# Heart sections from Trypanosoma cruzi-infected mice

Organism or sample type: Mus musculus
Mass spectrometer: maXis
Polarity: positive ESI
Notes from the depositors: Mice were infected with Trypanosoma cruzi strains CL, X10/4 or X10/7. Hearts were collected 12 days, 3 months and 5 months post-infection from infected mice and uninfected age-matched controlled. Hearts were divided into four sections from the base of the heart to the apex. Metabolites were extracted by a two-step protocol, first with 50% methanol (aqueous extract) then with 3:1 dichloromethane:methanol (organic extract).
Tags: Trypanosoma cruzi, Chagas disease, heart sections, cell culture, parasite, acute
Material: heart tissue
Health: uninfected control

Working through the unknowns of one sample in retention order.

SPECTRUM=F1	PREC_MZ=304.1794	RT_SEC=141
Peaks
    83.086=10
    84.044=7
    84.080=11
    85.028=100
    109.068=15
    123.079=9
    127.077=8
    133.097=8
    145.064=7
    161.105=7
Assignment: By mass alone: 127.077 C7H11O2+, 85.028 C4H5O2+, 84.080 C5H10N+, 84.044 C4H6NO+, 83.086 C6H11+.

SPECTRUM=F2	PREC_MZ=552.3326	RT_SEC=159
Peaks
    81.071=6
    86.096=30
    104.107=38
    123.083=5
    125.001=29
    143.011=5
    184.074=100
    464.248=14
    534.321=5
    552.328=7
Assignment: Tentatively the lipid PC 18:1;O (C26H50NO9P, [M+H]+).
Peaks: 552.328: C26H51NO9P+ (precursor); 534.321: C26H49NO8P+ (loss of H2O); 143.011: C2H8O5P+; 104.107: C5H14NO+; 86.096: C5H12N+; 81.071: C6H9+

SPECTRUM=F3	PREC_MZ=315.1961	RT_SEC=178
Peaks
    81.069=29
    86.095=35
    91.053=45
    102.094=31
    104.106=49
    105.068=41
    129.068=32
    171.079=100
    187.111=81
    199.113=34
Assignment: By mass alone: 104.106 C5H14NO+, 86.095 C5H12N+. Often a marker: 104.106 (choline); isomers are possible.

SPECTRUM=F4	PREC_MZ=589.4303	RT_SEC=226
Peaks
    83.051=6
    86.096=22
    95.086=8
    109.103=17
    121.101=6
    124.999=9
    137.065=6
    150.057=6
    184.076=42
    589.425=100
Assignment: By mass alone: 121.101 C9H13+, 95.086 C7H11+, 86.096 C5H12N+.

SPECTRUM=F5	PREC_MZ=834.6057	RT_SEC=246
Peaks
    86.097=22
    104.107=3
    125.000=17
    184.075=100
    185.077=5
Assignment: Likely the lipid PC 40:6 (C48H84NO8P, [M+H]+). A better scan would help confirm this.
Peaks: 86.097: C5H12N+

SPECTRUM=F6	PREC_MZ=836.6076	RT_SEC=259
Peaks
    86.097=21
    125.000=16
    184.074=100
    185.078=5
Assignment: Likely the lipid PC 40:6 (C48H84NO8P, [M+H]+). What was isolated is the M+2 isotope of that ion.

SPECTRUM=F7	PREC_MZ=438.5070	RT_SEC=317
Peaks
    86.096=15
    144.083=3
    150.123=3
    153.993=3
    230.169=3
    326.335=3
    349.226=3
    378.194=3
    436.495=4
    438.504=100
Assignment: Tentative composition C30H64N+. A better scan would help confirm this.

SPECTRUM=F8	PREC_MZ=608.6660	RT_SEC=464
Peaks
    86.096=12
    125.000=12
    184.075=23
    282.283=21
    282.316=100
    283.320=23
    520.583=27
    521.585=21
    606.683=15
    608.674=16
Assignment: Tentative composition C41H86NO+. A better scan would help confirm this.
Peaks: 608.674: C41H86NO+ (precursor); 520.583: C36H74N+ (loss of C5H12O); 282.316: C19H40N+; 86.096: C5H12N+

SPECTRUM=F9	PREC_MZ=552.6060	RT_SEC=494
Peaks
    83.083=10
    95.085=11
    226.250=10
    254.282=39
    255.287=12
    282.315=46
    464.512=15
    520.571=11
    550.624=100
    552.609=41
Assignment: Ion formula C37H78NO+; adduct and structure open. A better scan would help confirm this.

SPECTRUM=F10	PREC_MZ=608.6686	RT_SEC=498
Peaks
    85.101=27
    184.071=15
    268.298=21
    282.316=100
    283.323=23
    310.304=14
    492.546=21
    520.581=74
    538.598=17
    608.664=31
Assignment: Tentative composition C41H86NO+.
Peaks: 608.664: C41H86NO+ (precursor); 520.581: C36H74N+ (loss of C5H12O); 492.546: C34H70N+ (loss of C7H16O); 282.316: C19H40N+; 268.298: C18H38N+; 85.101: C6H13+

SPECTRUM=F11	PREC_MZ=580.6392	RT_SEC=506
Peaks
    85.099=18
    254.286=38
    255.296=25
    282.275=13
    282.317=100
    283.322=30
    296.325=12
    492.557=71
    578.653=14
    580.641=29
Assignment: Tentative composition C39H82NO+.

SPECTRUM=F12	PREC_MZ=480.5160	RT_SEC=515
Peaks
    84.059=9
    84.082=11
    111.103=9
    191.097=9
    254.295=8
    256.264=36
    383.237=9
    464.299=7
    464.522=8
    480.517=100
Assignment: Tentative composition C32H66NO+. A better scan would help confirm this.
